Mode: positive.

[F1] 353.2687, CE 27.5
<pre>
mz:67.0551 int:84.0 = C5H7+
mz:79.0550 int:46.4 = C6H7+
mz:81.0706 int:88.9 = C6H9+
mz:91.0548 int:23.6 = C7H7+
mz:93.0705 int:59.0 = C7H9+
mz:95.0861 int:67.2 = C7H11+
mz:107.0860 int:43.5 = C8H11+
mz:109.1017 int:37.6 = C8H13+
mz:121.1016 int:33.3 = C9H13+
mz:131.0856 int:22.6 = C10H11+
mz:135.1170 int:26.6 = C10H15+
mz:149.1326 int:22.2 = C11H17+
mz:261.2214 int:100.0 = C18H29O+ (loss of C3H8O3)
mz:353.2695 int:24.7 = precursor
</pre>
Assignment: A weak lead: MG 18:3, C21H36O4, [M+H]+.

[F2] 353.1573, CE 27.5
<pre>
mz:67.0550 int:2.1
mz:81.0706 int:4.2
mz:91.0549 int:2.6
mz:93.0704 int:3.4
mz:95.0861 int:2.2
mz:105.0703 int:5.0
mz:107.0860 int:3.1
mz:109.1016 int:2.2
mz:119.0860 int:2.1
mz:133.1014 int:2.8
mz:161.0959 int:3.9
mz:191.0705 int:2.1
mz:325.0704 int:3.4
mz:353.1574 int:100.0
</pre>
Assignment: Fragments with one fitting formula: 161.0959 C11H13O+, 133.1014 C10H13+, 119.0860 C9H11+, 109.1016 C8H13+, 107.0860 C8H11+, 105.0703 C8H9+, 95.0861 C7H11+, 93.0704 C7H9+, 91.0549 C7H7+.

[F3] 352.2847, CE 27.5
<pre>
mz:67.0551 int:2.6 = C5H7+
mz:69.0707 int:3.1 = C5H9+
mz:74.0609 int:5.8 = C3H8NO+
mz:81.0706 int:4.3 = C6H9+
mz:93.0705 int:3.8 = C7H9+
mz:95.0862 int:4.0 = C7H11+
mz:105.0703 int:2.7 = C8H9+
mz:107.0860 int:5.1 = C8H11+
mz:119.0860 int:3.9 = C9H11+
mz:161.1325 int:3.4 = C12H17+
mz:206.1540 int:12.1 = C13H20NO+
mz:208.1691 int:3.5 = C13H22NO+
mz:222.1852 int:5.7 = C14H24NO+
mz:352.2846 int:100.0 = precursor
</pre>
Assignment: Likely formula C21H37NO3 ([M+H]+, ion C21H38NO3+).

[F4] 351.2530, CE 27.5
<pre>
mz:67.0551 int:58.4 = C5H7+
mz:79.0549 int:74.2 = C6H7+
mz:81.0706 int:67.8 = C6H9+
mz:91.0548 int:59.8 = C7H7+
mz:93.0705 int:100.0 = C7H9+
mz:105.0703 int:57.5 = C8H9+
mz:107.0860 int:57.9 = C8H11+
mz:119.0859 int:58.1 = C9H11+
mz:121.1014 int:49.3 = C9H13+
mz:133.1013 int:53.5 = C10H13+
mz:135.1170 int:49.6 = C10H15+
mz:147.1169 int:53.6 = C11H15+
mz:259.2057 int:99.1 = C18H27O+ (loss of C3H8O3)
mz:351.2535 int:62.0 = precursor
</pre>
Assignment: Likely formula C21H34O4 ([M+H]+, ion C21H35O4+).

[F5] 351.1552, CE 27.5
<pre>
mz:69.0344 int:42.8 = C4H5O+
mz:85.0291 int:83.8 = C4H5O2+
mz:109.1016 int:43.3 = C8H13+
mz:123.1172 int:63.1 = C9H15+
mz:125.0598 int:32.3 = C7H9O2+
mz:152.0708 int:71.8 = C8H10NO2+
mz:166.0865 int:100.0 = C9H12NO2+
mz:189.1274 int:34.9 = C13H17O+
mz:194.0815 int:81.5 = C10H12NO3+
mz:207.1383 int:89.0 = C13H19O2+
mz:212.0919 int:66.2 = C10H14NO4+
mz:255.1135 int:34.7 = C15H15N2O2+ (loss of C2H8O4)
mz:302.1018 int:22.6 = C16H16NO5+ (loss of CH7NO)
mz:319.1286 int:22.8 = C16H19N2O5+ (loss of CH4O)
</pre>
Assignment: Tentative composition C17H23N2O6+.

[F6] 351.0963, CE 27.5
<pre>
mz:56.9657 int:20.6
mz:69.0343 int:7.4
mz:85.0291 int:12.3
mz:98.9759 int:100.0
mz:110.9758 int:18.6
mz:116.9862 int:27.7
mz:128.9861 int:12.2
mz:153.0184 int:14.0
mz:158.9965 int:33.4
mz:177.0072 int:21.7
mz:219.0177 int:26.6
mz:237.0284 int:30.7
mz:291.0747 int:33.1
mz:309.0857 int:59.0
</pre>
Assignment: Probably not a sample metabolite as such: calcium adduct ion, CaC12H23O9+.

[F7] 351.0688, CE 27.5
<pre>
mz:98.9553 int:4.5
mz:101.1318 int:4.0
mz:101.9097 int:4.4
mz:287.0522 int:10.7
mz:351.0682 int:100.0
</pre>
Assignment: Tentative composition C14H16NaO9+.

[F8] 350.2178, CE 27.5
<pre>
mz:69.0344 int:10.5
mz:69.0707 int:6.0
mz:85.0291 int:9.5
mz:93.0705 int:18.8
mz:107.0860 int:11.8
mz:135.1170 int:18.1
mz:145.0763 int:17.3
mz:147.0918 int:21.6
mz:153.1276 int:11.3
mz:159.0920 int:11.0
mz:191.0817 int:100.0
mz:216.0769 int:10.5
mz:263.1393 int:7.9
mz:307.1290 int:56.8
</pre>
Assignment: Likely formula C16H28O7 ([M+NH4]+, ion C16H32NO7+). Some main peaks are unassigned, so the spectrum may be mixed.

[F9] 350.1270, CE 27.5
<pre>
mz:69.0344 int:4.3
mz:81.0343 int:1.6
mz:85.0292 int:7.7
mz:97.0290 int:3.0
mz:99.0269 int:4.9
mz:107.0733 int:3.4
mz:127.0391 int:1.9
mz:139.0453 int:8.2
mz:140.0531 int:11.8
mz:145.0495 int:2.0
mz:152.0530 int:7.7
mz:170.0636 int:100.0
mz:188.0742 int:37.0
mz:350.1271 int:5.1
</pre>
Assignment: Mass differences fit C6H10O5 to 188.0742, C6H12O6 to 170.0636. Ranked ion formulas (unconfirmed): C14H24NO7S+, score 0.83. If C14H24NO7S+: fragment formulas: 188.0742 C8H14NO2S+, 170.0636 C8H12NOS+, 152.0530 C8H10NS+, 140.0531 C7H10NS+, 99.0269 C5H7S+, 85.0292 C4H5O2+, 69.0344 C4H5O+.

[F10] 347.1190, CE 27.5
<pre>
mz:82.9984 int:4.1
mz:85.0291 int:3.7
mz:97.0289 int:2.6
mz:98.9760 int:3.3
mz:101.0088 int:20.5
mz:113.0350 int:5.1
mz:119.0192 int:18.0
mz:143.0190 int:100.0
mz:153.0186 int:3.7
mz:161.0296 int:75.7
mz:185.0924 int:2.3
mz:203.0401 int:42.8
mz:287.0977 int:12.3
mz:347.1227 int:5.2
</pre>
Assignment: Mass differences fit C2H4O2 to 287.0977. Fragments with one fitting formula: 113.0350 C4H5N2O2+.

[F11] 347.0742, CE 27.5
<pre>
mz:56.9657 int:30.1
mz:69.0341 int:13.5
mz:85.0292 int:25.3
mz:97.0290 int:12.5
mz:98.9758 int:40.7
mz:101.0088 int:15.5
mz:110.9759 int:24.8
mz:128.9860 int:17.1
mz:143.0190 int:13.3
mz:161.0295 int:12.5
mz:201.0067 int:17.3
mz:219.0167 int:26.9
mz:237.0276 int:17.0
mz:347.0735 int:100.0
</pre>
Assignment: Fragments with one fitting formula: 97.0290 C5H5O2+, 69.0341 C4H5O+.

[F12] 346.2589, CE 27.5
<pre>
mz:55.0551 int:36.6 = C4H7+
mz:67.0551 int:96.8 = C5H7+
mz:69.0706 int:19.7 = C5H9+
mz:79.0548 int:23.8 = C6H7+
mz:81.0706 int:47.8 = C6H9+
mz:91.0546 int:19.6 = C7H7+
mz:93.0704 int:30.4 = C7H9+
mz:95.0859 int:27.8 = C7H11+
mz:105.0703 int:19.2 = C8H9+
mz:107.0860 int:34.3 = C8H11+
mz:109.1015 int:66.9 = C8H13+
mz:155.1067 int:21.6 = C9H15O2+
mz:173.1174 int:100.0 = C9H17O3+
mz:275.2010 int:35.6 = C18H27O2+ (loss of H9NO3)
</pre>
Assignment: Likely formula C18H32O5 ([M+NH4]+, ion C18H36NO5+). Class: Fatty Acyls.

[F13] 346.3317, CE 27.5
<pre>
mz:57.0708 int:7.0 = C4H9+
mz:70.0659 int:16.6 = C4H8N+
mz:71.0864 int:3.4 = C5H11+
mz:84.0814 int:1.4 = C5H10N+
mz:85.1019 int:2.0 = C6H13+
mz:88.0764 int:15.1 = C4H10NO+
mz:102.0920 int:1.3 = C5H12NO+
mz:106.0867 int:2.0 = C4H12NO2+
mz:114.0918 int:6.2 = C6H12NO+
mz:132.1021 int:21.1 = C6H14NO2+
mz:150.1127 int:16.9 = C6H16NO3+
mz:284.2950 int:1.4 = C18H38NO+ (loss of C2H6O2)
mz:302.3054 int:5.7 = C18H40NO2+ (loss of C2H4O)
mz:346.3317 int:100.0 = precursor
</pre>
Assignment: [M]+ of C20H44NO3; a weak lead is tris(2-hydroxyethyl)-tetradecylazanium, CCCCCCCCCCCCCC[N+](CCO)(CCO)CCO or something close to it.
Possible structures for C20H44NO3 [M]+ (probability): 53% tris(2-hydroxyethyl)-tetradecylazanium, CCCCCCCCCCCCCC[N+](CCO)(CCO)CCO; 47% none of these

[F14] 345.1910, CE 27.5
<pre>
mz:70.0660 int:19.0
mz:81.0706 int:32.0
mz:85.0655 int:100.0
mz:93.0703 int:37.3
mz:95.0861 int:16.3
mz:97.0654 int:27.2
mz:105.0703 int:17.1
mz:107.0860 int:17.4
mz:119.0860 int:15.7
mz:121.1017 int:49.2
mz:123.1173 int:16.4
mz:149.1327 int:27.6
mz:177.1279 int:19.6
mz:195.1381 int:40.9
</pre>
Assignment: Fragments with one fitting formula: 149.1327 C11H17+, 123.1173 C9H15+, 121.1017 C9H13+, 119.0860 C9H11+, 107.0860 C8H11+, 105.0703 C8H9+, 97.0654 C6H9O+, 95.0861 C7H11+, 93.0703 C7H9+.

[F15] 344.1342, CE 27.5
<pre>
mz:57.0342 int:1.2
mz:69.0343 int:2.8
mz:69.8982 int:2.2
mz:85.0291 int:16.2 = C4H5O2+
mz:91.0547 int:4.6 = C7H7+
mz:97.0291 int:3.5
mz:109.0288 int:1.5
mz:119.0495 int:18.5 = C8H7O+
mz:123.0443 int:2.0
mz:127.0393 int:2.8
mz:145.0496 int:3.4
mz:147.0442 int:100.0 = C9H7O2+
mz:165.0549 int:46.0 = C9H9O3+
mz:180.0871 int:1.3
</pre>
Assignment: [M+NH4]+ of C15H18O8; a weak lead is Coumaroyl Hexoside, O=C(C=Cc1ccc(O)cc1)OC1OC(CO)C(O)C(O)C1O or something close to it. Class: Cinnamic acids and derivatives.
Possible structures for C15H18O8 [M+NH4]+ (probability): 55% Coumaroyl Hexoside, O=C(C=Cc1ccc(O)cc1)OC1OC(CO)C(O)C(O)C1O; 5% O=C(C=Cc1ccccc1O)OC1OC(CO)C(O)C(O)C1O; 4% O=C(C=Cc1ccc(O)cc1)OCC1OC(O)C(O)C(O)C1O; 4% O=C(O)C=Cc1ccc(OC2OC(CO)C(O)C(O)C2O)cc1; 32% none of these

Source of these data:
Study organism: Toxicodendron succedaneum
MS platform: Q Exactive
Dataset: Reference metabolome of Toxicodendron succedaneum, several tissues, redundant spectra removed
